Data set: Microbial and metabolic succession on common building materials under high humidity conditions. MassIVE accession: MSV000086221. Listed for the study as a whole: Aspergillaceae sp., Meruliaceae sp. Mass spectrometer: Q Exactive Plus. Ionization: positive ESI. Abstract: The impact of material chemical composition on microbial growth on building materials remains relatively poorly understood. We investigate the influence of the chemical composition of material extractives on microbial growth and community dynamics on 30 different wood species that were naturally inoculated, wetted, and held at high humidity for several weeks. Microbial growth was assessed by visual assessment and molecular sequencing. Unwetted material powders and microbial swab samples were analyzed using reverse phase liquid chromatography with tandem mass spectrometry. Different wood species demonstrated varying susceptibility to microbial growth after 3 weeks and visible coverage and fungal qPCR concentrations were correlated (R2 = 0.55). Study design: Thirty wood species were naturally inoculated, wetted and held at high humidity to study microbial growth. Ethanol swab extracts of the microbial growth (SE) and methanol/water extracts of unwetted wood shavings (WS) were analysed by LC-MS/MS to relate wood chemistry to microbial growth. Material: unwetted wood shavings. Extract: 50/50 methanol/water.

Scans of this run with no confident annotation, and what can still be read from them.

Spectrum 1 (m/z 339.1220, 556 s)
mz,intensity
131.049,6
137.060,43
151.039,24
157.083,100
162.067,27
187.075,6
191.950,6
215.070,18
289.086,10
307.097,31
Tentative composition C20H19O5+. Possibly formed in the source.
Annotated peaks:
307.097 C19H15O4+ loss of CH4O
289.086 C19H13O3+ loss of CH6O2
215.070 C13H11O3+
187.075 C12H11O2+
162.067 C10H10O2+•
151.039 C8H7O3+
137.060 C8H9O2+
131.049 C9H7O+

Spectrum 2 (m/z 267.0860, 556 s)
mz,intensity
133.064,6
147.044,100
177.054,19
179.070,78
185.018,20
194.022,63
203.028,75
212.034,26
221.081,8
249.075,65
Tentative composition C13H15O6+.
Annotated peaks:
249.075 C13H13O5+ loss of H2O
221.081 C12H13O4+ loss of CH2O2
179.070 C10H11O3+ loss of C3H4O3
177.054 C10H9O3+ loss of C3H6O3
147.044 C9H7O2+
133.064 C9H9O+

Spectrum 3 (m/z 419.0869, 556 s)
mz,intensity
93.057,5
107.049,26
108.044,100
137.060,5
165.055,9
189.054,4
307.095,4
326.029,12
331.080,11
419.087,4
Ranked ion formulas (unconfirmed): C22H15N2O7+ (82% of fragment height). Top candidate: [M+H]+ of C22H14N2O7. Under C22H15N2O7+: peaks explained: 189.054 C11H9O3+, 108.044 C6H6NO+, 107.049 C7H7O+. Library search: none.

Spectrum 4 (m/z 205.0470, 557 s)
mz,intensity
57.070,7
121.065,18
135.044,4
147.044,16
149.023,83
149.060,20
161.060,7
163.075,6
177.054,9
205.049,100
Low-mass fragments fit 121.065 C8H9O+. Ranked ion formulas (unconfirmed): C9H10NaO4+ (68% of fragment height). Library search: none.

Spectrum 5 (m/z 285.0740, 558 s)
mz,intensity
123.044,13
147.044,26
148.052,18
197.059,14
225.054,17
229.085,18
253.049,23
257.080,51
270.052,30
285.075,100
Ion C16H13O5+, likely [M+H]+ of C16H12O5; structure open.
Annotated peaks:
285.075 C16H13O5+ precursor
270.052 C15H10O5+•
257.080 C15H13O4+ loss of CO
253.049 C15H9O4+ loss of CH4O
229.085 C14H13O3+ loss of C2O2
225.054 C14H9O3+ loss of C2H4O2
197.059 C13H9O2+ loss of C3H4O3
148.052 C9H8O2+•
147.044 C9H7O2+
123.044 C7H7O2+

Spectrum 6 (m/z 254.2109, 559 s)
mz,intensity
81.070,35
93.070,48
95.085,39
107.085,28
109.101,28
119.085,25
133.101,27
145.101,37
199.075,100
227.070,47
Tentative composition C15H28NO2+.
Annotated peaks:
133.101 C10H13+
119.085 C9H11+
109.101 C8H13+
107.085 C8H11+
95.085 C7H11+
93.070 C7H9+
81.070 C6H9+

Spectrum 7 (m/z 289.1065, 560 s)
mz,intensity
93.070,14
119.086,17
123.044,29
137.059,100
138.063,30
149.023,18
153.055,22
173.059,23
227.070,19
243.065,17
Ion C16H17O5+, likely [M+H]+ of C16H16O5; structure open.
Annotated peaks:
243.065 C14H11O4+ loss of C2H6O
227.070 C14H11O3+ loss of C2H6O2
173.059 C11H9O2+
153.055 C8H9O3+
149.023 C8H5O3+
137.059 C8H9O2+
123.044 C7H7O2+
119.086 C9H11+
93.070 C7H9+

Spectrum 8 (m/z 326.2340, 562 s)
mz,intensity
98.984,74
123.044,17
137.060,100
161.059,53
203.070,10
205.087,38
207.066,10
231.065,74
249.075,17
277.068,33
Low-mass fragments fit 123.044 C7H7O2+. No confident formula. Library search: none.

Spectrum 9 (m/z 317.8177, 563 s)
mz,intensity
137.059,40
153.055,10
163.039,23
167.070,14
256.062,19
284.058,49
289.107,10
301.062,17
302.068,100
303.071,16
No confident formula. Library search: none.

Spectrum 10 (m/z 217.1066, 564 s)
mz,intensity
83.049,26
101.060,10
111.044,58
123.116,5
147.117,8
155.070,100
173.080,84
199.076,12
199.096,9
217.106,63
Tentatively Lactone G (AA-DEG), O=C1CCCCC(=O)OCCOCCO1 (C10H16O5, [M+H]+).
Ranked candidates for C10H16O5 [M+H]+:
Lactone G (AA-DEG), O=C1CCCCC(=O)OCCOCCO1 61%
not listed 39%
Annotated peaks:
217.106 C10H17O5+ precursor
199.096 C10H15O4+ loss of H2O
173.080 C8H13O4+ loss of C2H4O
155.070 C8H11O3+ loss of C2H6O2
111.044 C6H7O2+
101.060 C5H9O2+
83.049 C5H7O+

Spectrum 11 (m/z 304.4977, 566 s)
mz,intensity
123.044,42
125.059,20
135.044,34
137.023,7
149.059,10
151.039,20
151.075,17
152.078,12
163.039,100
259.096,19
No confident formula. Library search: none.

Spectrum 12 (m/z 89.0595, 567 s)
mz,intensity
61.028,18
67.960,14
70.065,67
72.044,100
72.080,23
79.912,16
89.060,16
Neutral losses: C2H4 to 61.028. Low-mass fragments fit 61.028 C2H5O2+. No confident formula. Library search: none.

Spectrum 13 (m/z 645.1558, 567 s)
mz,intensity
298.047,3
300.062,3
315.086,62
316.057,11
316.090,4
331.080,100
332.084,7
Ranked ion formulas (unconfirmed): C29H29N2O15+ (100% of fragment height). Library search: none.

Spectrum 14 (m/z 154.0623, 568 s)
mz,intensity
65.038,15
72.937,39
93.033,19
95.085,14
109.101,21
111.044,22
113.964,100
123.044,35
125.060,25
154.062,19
Low-mass fragments fit 125.060 C7H9O2+, 111.044 C6H7O2+, 65.038 C5H5+. No confident formula. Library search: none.

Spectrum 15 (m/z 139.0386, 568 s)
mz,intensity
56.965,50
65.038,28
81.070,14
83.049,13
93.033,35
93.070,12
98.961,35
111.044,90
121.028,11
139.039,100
Tentatively 3,4-Dihydroxybenzaldehyde, O=Cc1ccc(O)c(O)c1 (C7H6O3, [M+H]+).
Ranked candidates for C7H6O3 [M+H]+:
3,4-Dihydroxybenzaldehyde, O=Cc1ccc(O)c(O)c1 59%
2,3-Dihydroxybenzaldehyde, O=Cc1cccc(O)c1O 6%
2,5-Dihydroxybenzaldehyde, O=Cc1cc(O)ccc1O 4%
not listed 31%
Annotated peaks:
139.039 C7H7O3+ precursor
121.028 C7H5O2+ loss of H2O
111.044 C6H7O2+ loss of CO
93.033 C6H5O+ loss of CH2O2
83.049 C5H7O+ loss of C2O2
65.038 C5H5+ loss of C2H2O3

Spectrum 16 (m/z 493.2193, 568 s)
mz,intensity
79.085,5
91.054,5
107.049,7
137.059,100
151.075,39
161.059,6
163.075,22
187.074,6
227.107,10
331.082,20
Low-mass fragments fit 107.049 C7H7O+, 91.054 C7H7+. Ranked ion formulas (unconfirmed): C27H34NaO7+ (78% of fragment height). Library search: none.

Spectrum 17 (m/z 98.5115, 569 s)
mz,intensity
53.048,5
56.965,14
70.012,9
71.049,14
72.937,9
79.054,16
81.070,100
No confident formula. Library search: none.

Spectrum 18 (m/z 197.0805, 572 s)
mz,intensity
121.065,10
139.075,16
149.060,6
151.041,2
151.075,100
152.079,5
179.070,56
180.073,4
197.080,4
Tentatively Xanthoxylin, COc1cc(O)c(C(C)=O)c(OC)c1 (C10H12O4, [M+H]+). Class: Organooxygen compounds.
Ranked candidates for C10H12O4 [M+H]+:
Xanthoxylin, COc1cc(O)c(C(C)=O)c(OC)c1 63%
Ebracteolata cpd B, COc1cc(O)c(C)c(O)c1C(C)=O 5%
COc1cc(O)c(C(C)=O)c(O)c1C 5%
2',6'-Dimethoxy-4'-hydroxyacetophenone, COc1cc(O)cc(OC)c1C(C)=O 3%
not listed 24%
Annotated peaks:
197.080 C10H13O4+ precursor
179.070 C10H11O3+ loss of H2O
151.075 C9H11O2+ loss of CH2O2
149.060 C9H9O2+ loss of CH4O2
139.075 C8H11O2+ loss of C2H2O2
121.065 C8H9O+ loss of C2H4O3

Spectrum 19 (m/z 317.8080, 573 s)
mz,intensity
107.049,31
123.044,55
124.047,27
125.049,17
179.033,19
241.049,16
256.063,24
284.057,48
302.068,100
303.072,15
Low-mass fragments fit 107.049 C7H7O+. No confident formula. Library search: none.

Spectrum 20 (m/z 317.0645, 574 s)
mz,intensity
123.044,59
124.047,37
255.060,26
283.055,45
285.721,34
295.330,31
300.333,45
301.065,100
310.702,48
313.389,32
Composition C16H13O7+; not identified further. A better scan would help confirm this.

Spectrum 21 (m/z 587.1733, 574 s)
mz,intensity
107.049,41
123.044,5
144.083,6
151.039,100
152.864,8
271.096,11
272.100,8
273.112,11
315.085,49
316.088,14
Tentative composition C27H32NaO13+. This ion alone may not settle the call.
Annotated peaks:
315.085 C17H15O6+
273.112 C16H17O4+
271.096 C16H15O4+
151.039 C8H7O3+
123.044 C7H7O2+
107.049 C7H7O+

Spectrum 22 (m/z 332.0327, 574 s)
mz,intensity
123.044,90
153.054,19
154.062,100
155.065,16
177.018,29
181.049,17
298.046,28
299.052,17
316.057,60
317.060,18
Low-mass fragments fit 123.044 C7H7O2+. No confident formula. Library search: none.

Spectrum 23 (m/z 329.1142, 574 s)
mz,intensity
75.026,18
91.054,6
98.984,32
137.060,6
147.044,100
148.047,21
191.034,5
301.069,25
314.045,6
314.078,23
Low-mass fragments fit 91.054 C7H7+. Ranked ion formulas (unconfirmed): C15H22O6P+ (44% of fragment height); C12H22N2NaO5S+ (61% of fragment height). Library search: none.

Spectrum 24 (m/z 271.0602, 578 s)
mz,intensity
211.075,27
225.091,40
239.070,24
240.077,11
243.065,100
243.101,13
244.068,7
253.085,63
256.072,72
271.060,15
Tentative composition C15H11O5+.

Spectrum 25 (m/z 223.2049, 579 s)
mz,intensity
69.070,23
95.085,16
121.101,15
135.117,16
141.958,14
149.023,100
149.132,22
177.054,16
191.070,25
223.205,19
Composition C15H27O+; not identified further.

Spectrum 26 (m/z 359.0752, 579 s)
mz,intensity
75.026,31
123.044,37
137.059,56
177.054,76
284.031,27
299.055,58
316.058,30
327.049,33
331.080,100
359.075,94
Ion C18H15O8+, likely [M+H]+ of C18H14O8; structure open.
Annotated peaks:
359.075 C18H15O8+ precursor
331.080 C17H15O7+ loss of CO
327.049 C17H11O7+ loss of CH4O
316.058 C16H12O7+•
299.055 C16H11O6+ loss of C2H4O2
284.031 C15H8O6+•
177.054 C10H9O3+
137.059 C8H9O2+
123.044 C7H7O2+

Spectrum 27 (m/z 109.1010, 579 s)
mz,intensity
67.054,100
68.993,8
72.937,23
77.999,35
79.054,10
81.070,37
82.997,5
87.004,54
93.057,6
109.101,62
Tentative composition C8H13+.
Annotated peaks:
109.101 C8H13+ precursor
81.070 C6H9+ loss of C2H4
79.054 C6H7+ loss of C2H6
67.054 C5H7+ loss of C3H6

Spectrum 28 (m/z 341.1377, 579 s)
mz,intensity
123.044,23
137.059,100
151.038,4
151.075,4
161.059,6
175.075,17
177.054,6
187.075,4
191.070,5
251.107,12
Tentatively pinoresinol, COc1cc(C2OCC3C(c4ccc(O)c(OC)c4)OCC23)ccc1O or a related isomer (C20H22O6, [M+H-H2O]+).
Ranked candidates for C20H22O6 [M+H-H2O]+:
pinoresinol, COc1cc(C2OCC3C(c4ccc(O)c(OC)c4)OCC23)ccc1O 35%
Dehydrodiconiferyl alcohol, COc1cc(C2Oc3c(OC)cc(C=CCO)cc3C2CO)ccc1O 9%
not listed 56%
Annotated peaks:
251.107 C17H15O2+ loss of C3H6O3
191.070 C11H11O3+
177.054 C10H9O3+
175.075 C11H11O2+
161.059 C10H9O2+
151.038 C8H7O3+
137.059 C8H9O2+
123.044 C7H7O2+

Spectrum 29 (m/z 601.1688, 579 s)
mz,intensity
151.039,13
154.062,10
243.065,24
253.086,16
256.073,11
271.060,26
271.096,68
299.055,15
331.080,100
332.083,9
Ranked ion formulas (unconfirmed): C33H29O11+ (97% of fragment height). Top candidate: [M+H]+ of C33H28O11. Under C33H29O11+: main product ions: 331.080 C17H15O7+, 299.055 C16H11O6+, 271.096 C16H15O4+, 271.060 C15H11O5+, 253.086 C16H13O3+, 243.065 C14H11O4+, 151.039 C8H7O3+. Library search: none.

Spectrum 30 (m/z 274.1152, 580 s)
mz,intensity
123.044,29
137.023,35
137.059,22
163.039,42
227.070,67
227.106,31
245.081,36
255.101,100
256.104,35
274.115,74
Tentative composition C16H17O4+. What was isolated is the M+1 isotope of that ion.

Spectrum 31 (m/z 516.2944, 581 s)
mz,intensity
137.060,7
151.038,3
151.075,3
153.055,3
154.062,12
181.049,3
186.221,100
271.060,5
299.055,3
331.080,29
Ranked ion formulas (unconfirmed): C29H42NO7+ (82% of fragment height). Under C29H42NO7+: fragment formulas: 331.080 C17H15O7+, 271.060 C15H11O5+, 186.221 C12H28N+, 137.060 C8H9O2+. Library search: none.

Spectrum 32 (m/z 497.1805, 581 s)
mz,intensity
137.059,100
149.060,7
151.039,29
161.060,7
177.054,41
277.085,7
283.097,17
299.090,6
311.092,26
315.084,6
Ion C27H29O9+, likely [M+H]+ of C27H28O9; structure open.
Annotated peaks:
315.084 C17H15O6+
311.092 C18H15O5+
299.090 C17H15O5+
283.097 C17H15O4+
277.085 C18H13O3+
177.054 C10H9O3+
161.060 C10H9O2+
151.039 C8H7O3+
149.060 C9H9O2+
137.059 C8H9O2+

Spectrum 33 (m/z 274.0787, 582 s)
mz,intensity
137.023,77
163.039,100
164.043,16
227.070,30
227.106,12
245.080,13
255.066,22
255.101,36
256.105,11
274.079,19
Probably not a sample metabolite as such: calcium adduct ion, CaC10H20NO3S+.

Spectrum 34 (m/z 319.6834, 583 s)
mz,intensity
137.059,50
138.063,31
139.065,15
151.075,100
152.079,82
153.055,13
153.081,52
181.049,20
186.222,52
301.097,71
No confident formula. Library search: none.
